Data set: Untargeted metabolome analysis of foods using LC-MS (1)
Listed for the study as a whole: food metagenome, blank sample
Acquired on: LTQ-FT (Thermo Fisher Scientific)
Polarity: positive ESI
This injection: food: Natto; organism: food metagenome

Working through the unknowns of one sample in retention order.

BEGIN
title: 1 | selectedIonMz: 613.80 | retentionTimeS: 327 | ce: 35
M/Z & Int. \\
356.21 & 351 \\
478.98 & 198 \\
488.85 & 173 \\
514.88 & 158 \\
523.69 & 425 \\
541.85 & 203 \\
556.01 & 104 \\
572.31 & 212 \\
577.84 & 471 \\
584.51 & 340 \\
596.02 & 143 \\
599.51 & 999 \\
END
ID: Reads as inorganic or metal-containing ion. The spectrum may be mixed.

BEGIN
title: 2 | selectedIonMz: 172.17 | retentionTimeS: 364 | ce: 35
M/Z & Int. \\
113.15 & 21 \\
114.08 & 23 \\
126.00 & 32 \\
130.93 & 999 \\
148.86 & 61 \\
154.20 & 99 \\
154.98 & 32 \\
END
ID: Best ion formula, uncertain: C10H22NO+.

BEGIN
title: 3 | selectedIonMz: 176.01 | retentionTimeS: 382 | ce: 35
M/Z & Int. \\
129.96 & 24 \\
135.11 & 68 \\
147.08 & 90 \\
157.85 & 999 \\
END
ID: Reads as inorganic or metal-containing ion. The spectrum may be mixed.

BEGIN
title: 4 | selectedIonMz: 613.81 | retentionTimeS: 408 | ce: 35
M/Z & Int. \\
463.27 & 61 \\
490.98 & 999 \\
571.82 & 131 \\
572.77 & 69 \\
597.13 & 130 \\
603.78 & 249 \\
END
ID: Reads as inorganic or metal-containing ion. The spectrum may be mixed.

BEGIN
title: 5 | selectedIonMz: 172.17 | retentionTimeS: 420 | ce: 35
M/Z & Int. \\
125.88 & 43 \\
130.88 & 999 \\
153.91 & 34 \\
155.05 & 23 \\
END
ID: Best ion formula, uncertain: C10H22NO+.

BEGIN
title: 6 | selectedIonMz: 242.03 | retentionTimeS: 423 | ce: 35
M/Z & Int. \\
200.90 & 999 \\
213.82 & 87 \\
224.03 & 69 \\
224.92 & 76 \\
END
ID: Reads as inorganic or metal-containing ion.

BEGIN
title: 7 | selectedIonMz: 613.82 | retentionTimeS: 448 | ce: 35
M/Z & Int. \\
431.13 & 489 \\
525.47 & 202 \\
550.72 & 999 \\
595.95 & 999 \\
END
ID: Reads as inorganic or metal-containing ion. The spectrum may be mixed.

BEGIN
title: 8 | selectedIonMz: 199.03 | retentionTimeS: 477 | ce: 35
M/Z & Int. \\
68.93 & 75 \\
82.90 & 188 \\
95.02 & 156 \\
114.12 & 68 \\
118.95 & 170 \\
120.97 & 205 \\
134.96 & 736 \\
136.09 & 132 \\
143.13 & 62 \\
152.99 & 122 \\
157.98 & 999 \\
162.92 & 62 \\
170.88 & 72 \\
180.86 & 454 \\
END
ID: Reads as inorganic or metal-containing ion. The spectrum may be mixed.

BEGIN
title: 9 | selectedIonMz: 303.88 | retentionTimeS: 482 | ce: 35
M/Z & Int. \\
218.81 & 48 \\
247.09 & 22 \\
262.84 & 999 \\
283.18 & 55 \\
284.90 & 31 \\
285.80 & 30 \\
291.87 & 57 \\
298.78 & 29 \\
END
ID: Reads as inorganic or metal-containing ion.

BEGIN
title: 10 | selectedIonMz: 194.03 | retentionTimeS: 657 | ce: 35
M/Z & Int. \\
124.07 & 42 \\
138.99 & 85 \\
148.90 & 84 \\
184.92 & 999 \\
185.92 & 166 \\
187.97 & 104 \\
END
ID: Reads as inorganic or metal-containing ion. The spectrum may be mixed.

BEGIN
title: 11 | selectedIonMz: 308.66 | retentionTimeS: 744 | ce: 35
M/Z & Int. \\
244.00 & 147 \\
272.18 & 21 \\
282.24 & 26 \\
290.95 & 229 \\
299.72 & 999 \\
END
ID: Reads as inorganic or metal-containing ion.

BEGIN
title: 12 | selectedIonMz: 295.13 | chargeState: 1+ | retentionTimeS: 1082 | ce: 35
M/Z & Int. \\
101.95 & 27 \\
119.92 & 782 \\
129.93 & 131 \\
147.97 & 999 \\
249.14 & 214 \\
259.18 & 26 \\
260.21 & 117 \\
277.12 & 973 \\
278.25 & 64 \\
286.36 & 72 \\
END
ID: Best ion formula, uncertain: C14H19N2O5+. The call may need more than this one scan.

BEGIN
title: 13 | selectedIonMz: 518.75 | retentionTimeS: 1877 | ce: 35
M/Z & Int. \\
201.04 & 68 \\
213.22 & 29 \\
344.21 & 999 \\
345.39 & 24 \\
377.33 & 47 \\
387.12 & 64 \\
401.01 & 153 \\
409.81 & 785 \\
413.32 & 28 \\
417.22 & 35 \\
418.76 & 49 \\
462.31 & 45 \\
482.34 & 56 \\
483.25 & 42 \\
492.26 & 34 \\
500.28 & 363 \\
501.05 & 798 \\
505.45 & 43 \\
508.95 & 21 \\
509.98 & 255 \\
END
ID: Reads as multiply charged ion. This ion alone may not settle the call. The spectrum may be mixed.

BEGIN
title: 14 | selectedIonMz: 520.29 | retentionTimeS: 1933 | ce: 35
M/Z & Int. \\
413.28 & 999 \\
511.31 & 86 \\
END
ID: Reads as multiply charged ion. This ion alone may not settle the call. The spectrum may be mixed.

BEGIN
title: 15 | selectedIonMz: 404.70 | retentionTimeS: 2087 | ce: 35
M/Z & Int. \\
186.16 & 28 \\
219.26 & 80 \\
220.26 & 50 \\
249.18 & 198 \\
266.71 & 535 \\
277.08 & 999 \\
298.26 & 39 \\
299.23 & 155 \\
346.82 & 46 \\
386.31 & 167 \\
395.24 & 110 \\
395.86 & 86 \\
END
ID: Reads as multiply charged ion. This ion alone may not settle the call.

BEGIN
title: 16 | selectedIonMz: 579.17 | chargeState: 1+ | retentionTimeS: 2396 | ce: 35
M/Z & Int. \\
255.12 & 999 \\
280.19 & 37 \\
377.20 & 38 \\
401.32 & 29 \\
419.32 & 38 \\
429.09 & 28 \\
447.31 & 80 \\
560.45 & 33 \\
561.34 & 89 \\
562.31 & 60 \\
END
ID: Best ion formula, uncertain: C27H31O14+. A better scan would help confirm this.

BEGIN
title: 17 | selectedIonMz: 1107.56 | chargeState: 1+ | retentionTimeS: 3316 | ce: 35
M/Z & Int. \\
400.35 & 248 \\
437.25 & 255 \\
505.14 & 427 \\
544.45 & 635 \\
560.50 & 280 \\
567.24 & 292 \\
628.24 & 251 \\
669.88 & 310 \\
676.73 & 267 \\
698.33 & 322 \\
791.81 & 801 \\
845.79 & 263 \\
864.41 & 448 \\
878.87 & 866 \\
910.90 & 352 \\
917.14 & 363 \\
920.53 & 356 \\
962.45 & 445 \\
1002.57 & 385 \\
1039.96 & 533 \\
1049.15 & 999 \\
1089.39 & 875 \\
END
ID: Best ion formula, uncertain: C53H87O24+. A better scan would help confirm this.

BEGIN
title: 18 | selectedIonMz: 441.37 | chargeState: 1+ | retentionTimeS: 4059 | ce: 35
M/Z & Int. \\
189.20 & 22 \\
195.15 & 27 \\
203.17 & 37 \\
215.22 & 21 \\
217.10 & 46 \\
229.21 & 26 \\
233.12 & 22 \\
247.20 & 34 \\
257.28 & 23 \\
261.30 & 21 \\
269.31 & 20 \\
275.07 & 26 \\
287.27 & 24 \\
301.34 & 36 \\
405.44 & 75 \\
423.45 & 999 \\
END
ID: Best ion formula, uncertain: C30H49O2+. A better scan would help confirm this.

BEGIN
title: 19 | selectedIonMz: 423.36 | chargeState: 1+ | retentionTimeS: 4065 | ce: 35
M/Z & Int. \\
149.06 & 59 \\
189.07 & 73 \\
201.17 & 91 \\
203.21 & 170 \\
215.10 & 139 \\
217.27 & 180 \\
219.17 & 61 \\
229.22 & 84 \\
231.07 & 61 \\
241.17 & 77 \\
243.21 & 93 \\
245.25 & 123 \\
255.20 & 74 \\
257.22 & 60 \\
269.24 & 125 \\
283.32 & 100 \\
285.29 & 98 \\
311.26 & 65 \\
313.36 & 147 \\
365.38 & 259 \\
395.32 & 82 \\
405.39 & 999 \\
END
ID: Best ion formula, uncertain: C30H47O+. This ion alone may not settle the call.

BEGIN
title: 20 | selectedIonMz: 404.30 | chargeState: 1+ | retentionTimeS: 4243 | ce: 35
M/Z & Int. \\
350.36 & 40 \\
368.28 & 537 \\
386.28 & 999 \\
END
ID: Best ion formula, uncertain: C21H42NO6+.

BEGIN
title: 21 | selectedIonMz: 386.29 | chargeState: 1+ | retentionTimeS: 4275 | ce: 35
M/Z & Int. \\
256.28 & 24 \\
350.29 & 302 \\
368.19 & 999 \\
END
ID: Best ion formula, uncertain: C21H40NO5+.

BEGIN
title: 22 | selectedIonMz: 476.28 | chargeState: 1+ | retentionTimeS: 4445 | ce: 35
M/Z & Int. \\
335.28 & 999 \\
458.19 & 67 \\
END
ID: Best ion formula, uncertain: C23H43NO7P+. A better scan would help confirm this.
